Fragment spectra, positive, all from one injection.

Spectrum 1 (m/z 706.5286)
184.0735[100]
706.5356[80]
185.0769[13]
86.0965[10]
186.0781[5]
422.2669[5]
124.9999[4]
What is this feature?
Tentatively the lipid PC 30:1 (C38H74NO8P, [M+H]+). The selected precursor is its M+2 isotope peak. (p = 0.69).

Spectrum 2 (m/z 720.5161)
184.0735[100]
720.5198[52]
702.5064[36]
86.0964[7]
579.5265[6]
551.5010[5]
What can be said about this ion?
Tentatively the lipid PC 30:1;O (C38H75NO9P, [M]+). A better scan would help confirm this. (p = 0.81).
Annotated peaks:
- 86.0964: C5H12N+
- 184.0735: C5H15NO4P+
- 702.5064: C38H73NO8P+ (loss of H2O)
- 720.5198: precursor

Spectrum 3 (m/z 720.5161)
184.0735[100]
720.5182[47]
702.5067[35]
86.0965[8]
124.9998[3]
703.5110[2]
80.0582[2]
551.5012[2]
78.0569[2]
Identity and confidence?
Tentatively the lipid PC 30:1;O (C38H75NO9P, [M]+). (p = 0.84).
Annotated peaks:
- 86.0965: C5H12N+
- 184.0735: C5H15NO4P+
- 702.5067: C38H73NO8P+ (loss of H2O)
- 720.5182: precursor

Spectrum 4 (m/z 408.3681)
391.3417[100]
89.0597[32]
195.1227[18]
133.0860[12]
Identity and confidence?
Tentatively 2-[2-[2-(2-tetradecoxyethoxy)ethoxy]ethoxy]ethanol, CCCCCCCCCCCCCCOCCOCCOCCOCCO or a related isomer (C22H46O5, [M+NH4]+). Class: Organooxygen compounds. (p = 0.51).
Annotated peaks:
- 195.1227: C8H19O5+
- 391.3417: C22H47O5+ (loss of NH3)
Candidates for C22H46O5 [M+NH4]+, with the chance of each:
- 0.38 2-[2-[2-(2-tetradecoxyethoxy)ethoxy]ethoxy]ethanol, CCCCCCCCCCCCCCOCCOCCOCCOCCO
- 0.62 not listed

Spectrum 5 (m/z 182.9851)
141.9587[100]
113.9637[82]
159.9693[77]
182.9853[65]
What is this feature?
Reads as inorganic or metal-containing ion. (p = 0.80).

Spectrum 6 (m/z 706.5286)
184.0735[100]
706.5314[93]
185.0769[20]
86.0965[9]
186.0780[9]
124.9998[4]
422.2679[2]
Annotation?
Likely the lipid PC 30:1 (C38H74NO8P, [M+H]+). The selected precursor is its M+2 isotope peak. (p = 0.72).

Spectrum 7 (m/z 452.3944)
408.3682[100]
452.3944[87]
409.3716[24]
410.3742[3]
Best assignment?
The ion is C24H54NO6+. A better scan would help confirm this.

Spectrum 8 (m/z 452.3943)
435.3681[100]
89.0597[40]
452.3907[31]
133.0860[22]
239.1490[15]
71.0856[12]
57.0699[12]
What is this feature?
Tentatively CCCCCCCCCCCCCCOCCOCCOCCOCCOCCO or a related isomer (C24H50O6, [M+NH4]+). Class: Organooxygen compounds. (p = 0.51).
Annotated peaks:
- 57.0699: C4H9+
- 71.0856: C5H11+
- 239.1490: C10H23O6+
- 435.3681: C24H51O6+ (loss of NH3)
- 452.3907: precursor
Candidates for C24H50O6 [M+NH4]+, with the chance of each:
- 0.51 CCCCCCCCCCCCCCOCCOCCOCCOCCOCCO
- 0.49 not listed
